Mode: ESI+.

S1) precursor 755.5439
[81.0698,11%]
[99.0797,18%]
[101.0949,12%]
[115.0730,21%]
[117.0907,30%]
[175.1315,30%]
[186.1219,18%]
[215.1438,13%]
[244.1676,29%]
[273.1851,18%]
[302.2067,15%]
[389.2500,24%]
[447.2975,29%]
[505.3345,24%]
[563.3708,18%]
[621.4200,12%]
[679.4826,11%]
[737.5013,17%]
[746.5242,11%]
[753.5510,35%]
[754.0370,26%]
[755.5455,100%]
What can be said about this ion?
Small ions: 117.0907 C6H13O2+, 99.0797 C6H11O+, 81.0698 C6H9+. It comes off at 506 s.

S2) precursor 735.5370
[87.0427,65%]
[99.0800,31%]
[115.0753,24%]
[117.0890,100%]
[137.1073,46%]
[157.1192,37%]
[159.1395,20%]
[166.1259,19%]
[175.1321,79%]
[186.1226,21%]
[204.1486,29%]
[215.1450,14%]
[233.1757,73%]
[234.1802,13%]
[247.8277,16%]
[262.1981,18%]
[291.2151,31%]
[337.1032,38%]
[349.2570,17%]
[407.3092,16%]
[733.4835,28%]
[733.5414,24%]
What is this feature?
Small ions: 115.0753 C6H11O2+, 99.0800 C6H11O+. It comes off at 507 s.

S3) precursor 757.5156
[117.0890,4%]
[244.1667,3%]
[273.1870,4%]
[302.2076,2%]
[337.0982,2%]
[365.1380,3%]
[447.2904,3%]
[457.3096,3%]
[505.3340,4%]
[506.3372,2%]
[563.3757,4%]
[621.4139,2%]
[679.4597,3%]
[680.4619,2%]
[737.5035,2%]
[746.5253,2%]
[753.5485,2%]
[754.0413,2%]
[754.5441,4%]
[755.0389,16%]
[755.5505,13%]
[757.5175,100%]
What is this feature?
Unknown. It comes off at 508 s.

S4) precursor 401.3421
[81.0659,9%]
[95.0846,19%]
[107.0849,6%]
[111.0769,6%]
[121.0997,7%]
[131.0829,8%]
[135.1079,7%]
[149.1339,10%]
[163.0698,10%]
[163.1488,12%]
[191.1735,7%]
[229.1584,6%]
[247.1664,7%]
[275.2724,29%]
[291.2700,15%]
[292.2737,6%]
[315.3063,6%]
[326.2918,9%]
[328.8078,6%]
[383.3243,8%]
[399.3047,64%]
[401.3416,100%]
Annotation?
Best ion formula, uncertain: C27H45O2+. A better scan would help confirm this. It comes off at 509 s.

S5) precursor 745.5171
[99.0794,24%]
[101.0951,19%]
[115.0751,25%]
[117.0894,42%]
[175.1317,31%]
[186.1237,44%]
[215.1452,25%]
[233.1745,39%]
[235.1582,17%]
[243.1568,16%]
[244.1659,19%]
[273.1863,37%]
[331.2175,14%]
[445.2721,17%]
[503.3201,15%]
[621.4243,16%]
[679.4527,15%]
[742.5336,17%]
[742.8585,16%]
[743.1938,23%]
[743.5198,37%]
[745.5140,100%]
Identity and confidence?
Small ions: 115.0751 C6H11O2+, 101.0951 C6H13O+. It comes off at 509 s.

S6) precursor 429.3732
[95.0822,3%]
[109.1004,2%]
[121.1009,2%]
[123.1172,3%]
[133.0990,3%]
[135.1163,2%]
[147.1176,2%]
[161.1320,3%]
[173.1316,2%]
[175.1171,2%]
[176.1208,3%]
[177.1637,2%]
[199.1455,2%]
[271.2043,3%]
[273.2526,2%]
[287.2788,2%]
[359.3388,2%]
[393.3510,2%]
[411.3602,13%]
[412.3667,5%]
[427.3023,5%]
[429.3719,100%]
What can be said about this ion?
Best ion formula, uncertain: C29H49O2+. It comes off at 510 s.
Peak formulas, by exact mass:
  109.1004 = C8H13+
  121.1009 = C9H13+
  123.1172 = C9H15+
  135.1163 = C10H15+
  161.1320 = C12H17+
  173.1316 = C13H17+
  177.1637 = C13H21+
  271.2043 = C19H27O+
  393.3510 = C29H45+ (loss of 2 H2O)
  411.3602 = C29H47O+ (loss of H2O)
  412.3667 = C29H48O+•
  429.3719 = precursor

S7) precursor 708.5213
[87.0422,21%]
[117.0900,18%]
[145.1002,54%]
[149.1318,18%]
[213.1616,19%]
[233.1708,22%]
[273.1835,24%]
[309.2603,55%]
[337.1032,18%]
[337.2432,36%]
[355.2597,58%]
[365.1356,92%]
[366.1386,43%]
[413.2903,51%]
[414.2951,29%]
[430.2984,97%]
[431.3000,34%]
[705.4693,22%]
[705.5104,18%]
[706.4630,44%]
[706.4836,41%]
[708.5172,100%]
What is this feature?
Small ions: 149.1318 C11H17+, 145.1002 C11H13+, 117.0900 C6H13O2+. It comes off at 512 s.

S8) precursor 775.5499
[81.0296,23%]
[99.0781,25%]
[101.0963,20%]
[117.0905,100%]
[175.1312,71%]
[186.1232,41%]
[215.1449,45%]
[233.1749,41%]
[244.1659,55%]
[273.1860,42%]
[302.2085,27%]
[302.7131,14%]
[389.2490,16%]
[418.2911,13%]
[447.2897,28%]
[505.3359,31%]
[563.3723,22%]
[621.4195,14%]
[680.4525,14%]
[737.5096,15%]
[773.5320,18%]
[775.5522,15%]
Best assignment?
Small ions: 117.0905 C6H13O2+. It comes off at 514 s.

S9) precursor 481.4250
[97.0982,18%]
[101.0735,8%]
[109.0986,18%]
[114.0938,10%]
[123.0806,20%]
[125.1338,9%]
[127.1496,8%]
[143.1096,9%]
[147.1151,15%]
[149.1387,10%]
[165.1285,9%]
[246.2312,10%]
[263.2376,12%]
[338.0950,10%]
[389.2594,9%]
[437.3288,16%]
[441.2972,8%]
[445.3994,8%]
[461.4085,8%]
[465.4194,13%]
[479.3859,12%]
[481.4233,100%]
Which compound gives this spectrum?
Best ion formula, uncertain: C30H57O4+. This ion alone may not settle the call. It comes off at 514 s.

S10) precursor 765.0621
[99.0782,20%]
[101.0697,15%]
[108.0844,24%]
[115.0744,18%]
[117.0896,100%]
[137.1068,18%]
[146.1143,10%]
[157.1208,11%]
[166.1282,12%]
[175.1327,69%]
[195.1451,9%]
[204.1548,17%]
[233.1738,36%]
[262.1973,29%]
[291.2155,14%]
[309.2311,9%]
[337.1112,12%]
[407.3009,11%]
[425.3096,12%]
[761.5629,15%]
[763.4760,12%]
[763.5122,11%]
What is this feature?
Small ions: 137.1068 C8H13N2+, 115.0744 C6H11O2+. It comes off at 515 s.

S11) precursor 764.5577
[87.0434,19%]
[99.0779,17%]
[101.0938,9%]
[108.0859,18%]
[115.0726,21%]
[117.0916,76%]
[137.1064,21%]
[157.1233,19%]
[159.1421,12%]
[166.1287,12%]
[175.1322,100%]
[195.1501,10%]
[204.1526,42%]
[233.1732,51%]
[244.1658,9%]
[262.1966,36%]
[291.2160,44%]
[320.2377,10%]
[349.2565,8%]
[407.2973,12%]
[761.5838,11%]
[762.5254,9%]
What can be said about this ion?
Best ion formula, uncertain: C44H79NO7P+. A better scan would help confirm this. It comes off at 516 s.

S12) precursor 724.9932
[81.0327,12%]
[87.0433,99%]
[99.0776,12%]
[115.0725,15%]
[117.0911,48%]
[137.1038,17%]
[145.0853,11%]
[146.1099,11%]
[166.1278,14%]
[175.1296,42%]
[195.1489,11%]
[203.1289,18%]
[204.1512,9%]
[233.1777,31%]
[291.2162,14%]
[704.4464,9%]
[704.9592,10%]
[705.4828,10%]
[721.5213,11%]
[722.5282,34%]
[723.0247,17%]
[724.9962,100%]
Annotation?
Small ions: 145.0853 C7H13O3+, 87.0433 C4H7O2+, 81.0327 C5H5O+. It comes off at 516 s.

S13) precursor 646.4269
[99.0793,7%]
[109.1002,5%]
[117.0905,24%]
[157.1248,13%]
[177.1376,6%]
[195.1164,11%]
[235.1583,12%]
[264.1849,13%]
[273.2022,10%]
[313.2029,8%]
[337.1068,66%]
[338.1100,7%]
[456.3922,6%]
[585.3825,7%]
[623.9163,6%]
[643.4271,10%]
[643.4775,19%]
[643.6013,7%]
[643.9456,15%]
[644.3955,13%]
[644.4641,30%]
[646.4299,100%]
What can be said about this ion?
Small ions: 117.0905 C6H13O2+, 109.1002 C8H13+. It comes off at 518 s.

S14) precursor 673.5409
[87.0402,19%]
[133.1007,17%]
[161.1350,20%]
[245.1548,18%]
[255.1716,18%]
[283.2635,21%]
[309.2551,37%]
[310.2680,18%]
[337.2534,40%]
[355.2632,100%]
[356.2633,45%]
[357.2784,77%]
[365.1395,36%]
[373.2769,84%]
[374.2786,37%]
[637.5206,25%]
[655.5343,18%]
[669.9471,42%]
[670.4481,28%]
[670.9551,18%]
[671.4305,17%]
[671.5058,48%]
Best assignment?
Best ion formula, uncertain: C42H73O6+. It comes off at 519 s.

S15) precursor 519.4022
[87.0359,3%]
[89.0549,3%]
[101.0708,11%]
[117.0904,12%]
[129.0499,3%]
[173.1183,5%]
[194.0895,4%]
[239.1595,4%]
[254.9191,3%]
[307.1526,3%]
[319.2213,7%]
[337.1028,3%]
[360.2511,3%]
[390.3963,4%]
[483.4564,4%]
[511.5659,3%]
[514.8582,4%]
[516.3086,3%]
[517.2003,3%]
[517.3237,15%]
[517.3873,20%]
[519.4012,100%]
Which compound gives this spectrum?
Best ion formula, uncertain: C32H55O5+. A better scan would help confirm this. It comes off at 519 s.

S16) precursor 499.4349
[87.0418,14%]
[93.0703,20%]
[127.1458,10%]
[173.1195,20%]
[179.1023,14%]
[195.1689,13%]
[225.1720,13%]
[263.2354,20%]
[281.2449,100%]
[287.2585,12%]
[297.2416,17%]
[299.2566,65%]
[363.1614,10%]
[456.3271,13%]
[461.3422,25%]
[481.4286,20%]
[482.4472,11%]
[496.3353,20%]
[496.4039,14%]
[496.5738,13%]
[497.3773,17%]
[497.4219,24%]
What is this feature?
Composition C30H59O5+; not identified further. It comes off at 519 s.

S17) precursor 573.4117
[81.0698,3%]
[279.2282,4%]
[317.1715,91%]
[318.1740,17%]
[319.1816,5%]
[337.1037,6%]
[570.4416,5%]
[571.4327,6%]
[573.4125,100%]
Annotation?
Best ion formula, uncertain: C33H58NaO6+. A better scan would help confirm this. It comes off at 520 s.
Peak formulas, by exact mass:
  279.2282 = C16H32NaO2+
  317.1715 = C17H26NaO4+
  573.4125 = precursor

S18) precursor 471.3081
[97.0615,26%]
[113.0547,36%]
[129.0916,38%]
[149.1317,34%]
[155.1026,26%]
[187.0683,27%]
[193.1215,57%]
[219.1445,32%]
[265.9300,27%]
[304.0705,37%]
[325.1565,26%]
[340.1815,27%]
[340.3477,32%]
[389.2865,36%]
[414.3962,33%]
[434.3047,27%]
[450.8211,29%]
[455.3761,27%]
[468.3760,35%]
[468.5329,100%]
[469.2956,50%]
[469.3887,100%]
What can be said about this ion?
Small ions: 149.1317 C11H17+. It comes off at 520 s.

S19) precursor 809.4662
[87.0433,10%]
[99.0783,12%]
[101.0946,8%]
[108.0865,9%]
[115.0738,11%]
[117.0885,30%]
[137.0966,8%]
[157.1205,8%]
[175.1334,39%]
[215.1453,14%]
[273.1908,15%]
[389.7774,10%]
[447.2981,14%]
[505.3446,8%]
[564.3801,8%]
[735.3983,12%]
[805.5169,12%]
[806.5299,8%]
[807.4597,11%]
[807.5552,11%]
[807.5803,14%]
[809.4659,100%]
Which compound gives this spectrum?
Best ion formula, uncertain: C43H69O14+. A better scan would help confirm this. It comes off at 521 s.

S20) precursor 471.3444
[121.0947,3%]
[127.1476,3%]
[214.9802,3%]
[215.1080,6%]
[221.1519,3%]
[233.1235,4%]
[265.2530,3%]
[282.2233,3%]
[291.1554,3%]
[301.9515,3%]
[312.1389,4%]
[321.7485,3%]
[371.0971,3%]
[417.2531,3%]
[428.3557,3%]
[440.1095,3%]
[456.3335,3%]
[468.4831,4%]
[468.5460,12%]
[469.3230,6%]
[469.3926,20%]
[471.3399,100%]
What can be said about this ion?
Best ion formula, uncertain: C28H48NaO4+. A better scan would help confirm this. It comes off at 522 s.

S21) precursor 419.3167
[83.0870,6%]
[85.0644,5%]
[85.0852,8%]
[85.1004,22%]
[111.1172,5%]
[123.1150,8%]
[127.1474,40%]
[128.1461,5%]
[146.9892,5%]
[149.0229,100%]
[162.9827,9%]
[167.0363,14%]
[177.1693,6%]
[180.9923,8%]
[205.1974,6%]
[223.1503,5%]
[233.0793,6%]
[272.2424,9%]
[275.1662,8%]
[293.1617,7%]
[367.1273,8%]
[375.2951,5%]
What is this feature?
Likely formula C26H42O4 ([M+H]+, ion C26H43O4+). A better scan would help confirm this. It comes off at 522 s.
Candidates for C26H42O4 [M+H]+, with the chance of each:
  0.21 Diisononyl phthalate, CC(C)CCCCCCOC(=O)c1ccccc1C(=O)OCCCCCCC(C)C
  0.04 bis(4,5-dimethylheptyl) benzene-1,2-dicarboxylate, CCC(C)C(C)CCCOC(=O)c1ccccc1C(=O)OCCCC(C)C(C)CC
  0.03 CCCC(C)(C)CCCOC(=O)c1ccccc1C(=O)OCCCC(C)CC(C)C
  0.03 Bis(3,5,5-trimethylhexyl) phthalate, CC(CCOC(=O)c1ccccc1C(=O)OCCC(C)CC(C)(C)C)CC(C)(C)C
  0.69 not listed
Peak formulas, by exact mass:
  85.0644 = C5H9O+
  85.1004 = C6H13+
  111.1172 = C8H15+
  127.1474 = C9H19+
  149.0229 = C8H5O3+

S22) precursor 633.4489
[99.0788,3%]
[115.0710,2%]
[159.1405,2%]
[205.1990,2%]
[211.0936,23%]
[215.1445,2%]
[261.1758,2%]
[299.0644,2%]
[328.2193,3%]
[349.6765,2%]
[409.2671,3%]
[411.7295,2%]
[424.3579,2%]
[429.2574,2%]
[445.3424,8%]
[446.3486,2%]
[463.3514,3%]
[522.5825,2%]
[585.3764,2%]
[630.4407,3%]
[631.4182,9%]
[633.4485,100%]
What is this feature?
Likely formula C39H62O5 ([M+Na]+, ion C39H62NaO5+). This ion alone may not settle the call. It comes off at 523 s.
Peak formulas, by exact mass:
  211.0936 = C9H16NaO4+
  445.3424 = C30H46NaO+
  463.3514 = C30H48NaO2+
  633.4485 = precursor

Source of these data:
Organism: Homo sapiens
Mass spectrometer: maXis
Study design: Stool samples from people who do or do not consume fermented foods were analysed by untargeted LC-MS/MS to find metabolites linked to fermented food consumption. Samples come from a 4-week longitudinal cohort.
Material: feces
Data set: Danone fermentation study
Keywords: fecal, fermentation, fermented foods
